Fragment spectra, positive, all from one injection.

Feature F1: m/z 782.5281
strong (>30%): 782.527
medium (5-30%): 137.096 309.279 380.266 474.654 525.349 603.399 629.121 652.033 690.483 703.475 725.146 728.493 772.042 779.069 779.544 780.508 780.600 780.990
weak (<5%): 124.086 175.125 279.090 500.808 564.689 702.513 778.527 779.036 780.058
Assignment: Neutral losses: 3 H2O to 728.493. Low-mass fragments fit 137.096 C9H13O+, 124.086 C6H10N3+. Formula: undetermined. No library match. RT 10.0 min.

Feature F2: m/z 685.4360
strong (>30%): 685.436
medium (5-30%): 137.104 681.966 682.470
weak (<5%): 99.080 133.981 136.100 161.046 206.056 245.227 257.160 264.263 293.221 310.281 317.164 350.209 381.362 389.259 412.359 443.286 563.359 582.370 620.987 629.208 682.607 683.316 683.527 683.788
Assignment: Composition C42H63NaO4P+; not identified further. This ion alone may not settle the call. RT 10.0 min.

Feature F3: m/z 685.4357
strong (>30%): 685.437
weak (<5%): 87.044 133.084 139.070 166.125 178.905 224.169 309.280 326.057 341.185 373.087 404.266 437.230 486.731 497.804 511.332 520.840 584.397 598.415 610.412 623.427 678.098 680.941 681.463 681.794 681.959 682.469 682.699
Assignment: Composition C42H63NaO4P+; not identified further. This ion alone may not settle the call. RT 10.0 min.

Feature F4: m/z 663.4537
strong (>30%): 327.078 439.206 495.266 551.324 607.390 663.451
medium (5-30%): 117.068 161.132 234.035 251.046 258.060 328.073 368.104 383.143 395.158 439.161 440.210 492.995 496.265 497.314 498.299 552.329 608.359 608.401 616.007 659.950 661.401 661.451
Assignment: Likely Tris(2,4-di-tert-butylphenyl)phosphate, CC(C)(C)c1ccc(OP(=O)(Oc2ccc(C(C)(C)C)cc2C(C)(C)C)Oc2ccc(C(C)(C)C)cc2C(C)(C)C)c(C(C)(C)C)c1 (C42H63O4P, [M+H]+). RT 10.0 min.

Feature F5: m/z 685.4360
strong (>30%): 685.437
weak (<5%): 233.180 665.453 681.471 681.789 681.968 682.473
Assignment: Composition C42H63NaO4P+; not identified further. This ion alone may not settle the call. RT 10.0 min.

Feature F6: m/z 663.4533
strong (>30%): 327.078 383.137 439.208 495.263 [C30H40O4P+] 496.269 551.327 [C34H48O4P+] 607.391 [C38H56O4P+ loss of C4H8] 663.451 [precursor]
medium (5-30%): 131.087 178.136 195.100 251.047 [C12H12O4P+] 328.081 384.142 439.163 440.203 496.871 497.268 535.976 547.644 552.326 608.392 610.119 660.237 661.412 661.454 661.927
weak (<5%): 233.038
Assignment: Likely Tris(2,4-di-tert-butylphenyl)phosphate, CC(C)(C)c1ccc(OP(=O)(Oc2ccc(C(C)(C)C)cc2C(C)(C)C)Oc2ccc(C(C)(C)C)cc2C(C)(C)C)c(C(C)(C)C)c1 (C42H63O4P, [M+H]+). RT 10.0 min.
Chance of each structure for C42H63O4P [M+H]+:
Tris(2,4-di-tert-butylphenyl)phosphate, CC(C)(C)c1ccc(OP(=O)(Oc2ccc(C(C)(C)C)cc2C(C)(C)C)Oc2ccc(C(C)(C)C)cc2C(C)(C)C)c(C(C)(C)C)c1 (0.80)
other (0.20)

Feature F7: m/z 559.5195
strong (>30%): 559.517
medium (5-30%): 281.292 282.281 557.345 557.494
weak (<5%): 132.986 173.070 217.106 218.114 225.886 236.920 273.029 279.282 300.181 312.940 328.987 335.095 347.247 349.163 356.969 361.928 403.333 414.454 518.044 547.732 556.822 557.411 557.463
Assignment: Best ion formula, uncertain: C34H68N2NaO2+. This ion alone may not settle the call. RT 10.3 min.

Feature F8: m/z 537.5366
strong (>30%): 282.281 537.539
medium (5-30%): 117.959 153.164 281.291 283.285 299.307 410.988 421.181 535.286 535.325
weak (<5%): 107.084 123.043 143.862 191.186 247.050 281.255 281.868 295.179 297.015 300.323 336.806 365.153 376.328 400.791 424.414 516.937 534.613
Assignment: Composition C34H69N2O2+; not identified further. This scan alone may not settle the call. RT 10.3 min.

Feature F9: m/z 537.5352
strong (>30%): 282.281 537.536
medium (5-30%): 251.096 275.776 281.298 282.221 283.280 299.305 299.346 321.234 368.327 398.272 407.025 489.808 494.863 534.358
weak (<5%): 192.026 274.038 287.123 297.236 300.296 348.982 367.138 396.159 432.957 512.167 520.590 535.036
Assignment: Best ion formula, uncertain: C34H69N2O2+. RT 10.3 min.

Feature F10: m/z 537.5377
strong (>30%): 282.279 [C18H36NO+] 299.304 [C18H39N2O+] 537.535 [precursor]
medium (5-30%): 203.052 281.293 [C18H37N2+] 283.281 535.324
weak (<5%): 125.095 169.004 193.083 199.085 204.056 254.235 258.139 281.322 284.283 300.315 304.974 355.135 366.974 374.979 391.086 411.212 426.873 479.234 489.813 519.541 534.506
Assignment: [M+H]+ of C34H68N2O2; a weak lead is N-[2-(hexadecanoylamino)ethyl]hexadecanamide, CCCCCCCCCCCCCCCC(=O)NCCNC(=O)CCCCCCCCCCCCCCC or something close to it. Class: Fatty Acyls. RT 10.3 min.
Chance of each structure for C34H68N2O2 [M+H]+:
N-[2-(hexadecanoylamino)ethyl]hexadecanamide, CCCCCCCCCCCCCCCC(=O)NCCNC(=O)CCCCCCCCCCCCCCC (0.68)
other (0.32)
